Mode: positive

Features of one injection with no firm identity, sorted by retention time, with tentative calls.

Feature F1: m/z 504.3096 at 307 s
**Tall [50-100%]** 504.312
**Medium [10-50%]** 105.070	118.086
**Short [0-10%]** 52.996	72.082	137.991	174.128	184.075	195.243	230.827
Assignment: Ion formula probably C27H47NNaO4S+. Another ion of the same compound would help confirm this. Estimated probability 0.73.
Assigned peaks: m/z 504.312 C27H47NNaO4S+ precursor; m/z 184.075 C12H10NO+; m/z 174.128 C12H16N+; m/z 118.086 C5H12NO2+; m/z 105.070 C8H9+; m/z 72.082 C4H10N+

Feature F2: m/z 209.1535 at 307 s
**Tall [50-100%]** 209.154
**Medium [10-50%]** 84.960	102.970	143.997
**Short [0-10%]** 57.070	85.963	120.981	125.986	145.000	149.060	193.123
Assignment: Ion formula C13H21O2+; adduct and structure open. Another ion of the same compound would help confirm this.

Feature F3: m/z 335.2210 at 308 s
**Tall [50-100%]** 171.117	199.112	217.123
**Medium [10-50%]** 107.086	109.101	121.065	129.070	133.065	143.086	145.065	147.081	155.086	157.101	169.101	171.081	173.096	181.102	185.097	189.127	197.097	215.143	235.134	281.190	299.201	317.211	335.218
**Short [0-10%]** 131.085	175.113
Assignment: Ion formula C20H31O4+; adduct and structure open. Estimated probability 1.00.
Chance of each structure: 35% delta-12-PGJ2 (LMFA03010020), CCCCCC(O)CC=C1C(=O)C=CC1CC=CCCCC(=O)O as [M+H]+; 14% delta-12-Prostaglandin D2, CCCCCC(O)CC=C1C(=O)CC(O)C1CC=CCCCC(=O)O as [M+H-H2O]+; 51% none of these
Assigned peaks: m/z 335.218 C20H31O4+ precursor; m/z 317.211 C20H29O3+ (H2O lost); m/z 299.201 C20H27O2+ (2 H2O lost); m/z 281.190 C20H25O+ (3 H2O lost); m/z 235.134 C14H19O3+; m/z 217.123 C14H17O2+; m/z 215.143 C15H19O+; m/z 189.127 C13H17O+; m/z 181.102 C14H13+; m/z 173.096 C12H13O+; m/z 171.117 C13H15+; m/z 171.081 C12H11O+; m/z 169.101 C13H13+; m/z 157.101 C12H13+; m/z 155.086 C12H11+; m/z 147.081 C10H11O+; m/z 145.065 C10H9O+; m/z 143.086 C11H11+; m/z 133.065 C9H9O+; m/z 131.085 C10H11+; m/z 129.070 C10H9+; m/z 121.065 C8H9O+; m/z 109.101 C8H13+; m/z 107.086 C8H11+

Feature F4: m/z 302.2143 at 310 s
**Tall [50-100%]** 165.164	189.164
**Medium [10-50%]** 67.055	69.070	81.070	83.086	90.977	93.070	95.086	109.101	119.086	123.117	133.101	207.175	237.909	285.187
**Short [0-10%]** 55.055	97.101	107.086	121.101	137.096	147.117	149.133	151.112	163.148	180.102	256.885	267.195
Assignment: Ion formula probably C16H32NO2S+. A better scan would help confirm this. Estimated probability 0.79.
Assigned peaks: m/z 285.187 C16H29O2S+ (NH3 lost); m/z 207.175 C14H23O+ (C2H9NOS lost); m/z 189.164 C14H21+; m/z 165.164 C12H21+; m/z 163.148 C12H19+; m/z 151.112 C10H15O+; m/z 149.133 C11H17+; m/z 147.117 C11H15+; m/z 137.096 C9H13O+; m/z 133.101 C10H13+; m/z 123.117 C9H15+; m/z 121.101 C9H13+; m/z 119.086 C9H11+; m/z 109.101 C8H13+; m/z 107.086 C8H11+; m/z 97.101 C7H13+; m/z 95.086 C7H11+; m/z 93.070 C7H9+; m/z 83.086 C6H11+; m/z 81.070 C6H9+; m/z 69.070 C5H9+; m/z 67.055 C5H7+; m/z 55.055 C4H7+

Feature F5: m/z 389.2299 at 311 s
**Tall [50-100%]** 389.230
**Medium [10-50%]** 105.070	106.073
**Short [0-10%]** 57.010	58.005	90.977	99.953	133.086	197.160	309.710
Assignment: C21H34NaO5+; most likely C21H34O5 as [M+Na]+. No structure assigned. A better scan would help confirm this. Estimated probability 0.76.
Chance of each structure for C21H34O5 [M+Na]+: 31% CC12CCC(O)CC1CCC1C2C(O)CC2(C)C1CCC2(O)C(=O)CO; 69% none of these
Assigned peaks: m/z 389.230 C21H34NaO5+ precursor; m/z 105.070 C8H9+

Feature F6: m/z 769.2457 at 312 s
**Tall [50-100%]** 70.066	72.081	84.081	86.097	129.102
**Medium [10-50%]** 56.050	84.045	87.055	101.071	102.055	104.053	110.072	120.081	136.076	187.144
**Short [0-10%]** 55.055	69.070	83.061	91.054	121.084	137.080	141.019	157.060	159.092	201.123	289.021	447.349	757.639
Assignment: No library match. No formula scored well. Fragments with one fitting formula: 159.092 C10H11N2+, 136.076 C8H10NO+, 129.102 C6H13N2O+, 120.081 C8H10N+, 102.055 C4H8NO2+, 101.071 C4H9N2O+, 87.055 C3H7N2O+, 86.097 C5H12N+, 84.081 C5H10N+, 84.045 C4H6NO+, 83.061 C4H7N2+, 72.081 C4H10N+, 70.066 C4H8N+, 69.070 C5H9+, 56.050 C3H6N+, 55.055 C4H7+. Commonly read as 136.076 (tyrosine immonium), 120.081 (phenylalanine immonium), 86.097 (leucine or isoleucine immonium), though other structures fit.

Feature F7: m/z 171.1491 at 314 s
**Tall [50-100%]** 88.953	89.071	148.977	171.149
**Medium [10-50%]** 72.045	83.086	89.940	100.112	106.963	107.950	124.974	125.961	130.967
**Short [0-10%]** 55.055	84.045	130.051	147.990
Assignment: C9H19N2O+; most likely C9H18N2O as [M+H]+. No structure assigned. Much of the strong signal is not assigned to this ion.

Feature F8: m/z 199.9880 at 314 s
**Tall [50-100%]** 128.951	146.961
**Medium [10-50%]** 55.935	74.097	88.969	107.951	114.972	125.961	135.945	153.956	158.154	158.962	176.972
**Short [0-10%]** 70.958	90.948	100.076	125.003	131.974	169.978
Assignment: Reads as inorganic or metal-containing ion. Estimated probability 0.80.
